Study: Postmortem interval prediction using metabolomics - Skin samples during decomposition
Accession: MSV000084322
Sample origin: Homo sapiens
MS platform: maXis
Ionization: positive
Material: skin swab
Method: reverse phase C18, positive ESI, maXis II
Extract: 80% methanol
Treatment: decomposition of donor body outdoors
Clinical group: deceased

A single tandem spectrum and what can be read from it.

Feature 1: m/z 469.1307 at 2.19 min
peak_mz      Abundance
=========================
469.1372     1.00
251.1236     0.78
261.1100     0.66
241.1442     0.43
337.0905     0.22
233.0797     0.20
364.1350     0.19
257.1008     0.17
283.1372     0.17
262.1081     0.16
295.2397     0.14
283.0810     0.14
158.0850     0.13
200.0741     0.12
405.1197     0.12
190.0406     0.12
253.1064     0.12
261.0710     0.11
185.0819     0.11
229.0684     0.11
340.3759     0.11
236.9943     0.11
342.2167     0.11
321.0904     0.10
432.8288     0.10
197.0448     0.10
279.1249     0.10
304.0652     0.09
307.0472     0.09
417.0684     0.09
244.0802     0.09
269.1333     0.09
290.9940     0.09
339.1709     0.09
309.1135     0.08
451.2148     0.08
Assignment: Precursor loses CH2O2 + H2O to 405.1197, C5H8O4 to 337.0905. Tentative formulas, best first: C16H25N2O14+ (score 0.25, explains 88%); C17H29N2O9S2+ (score 0.24, explains 92%). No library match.
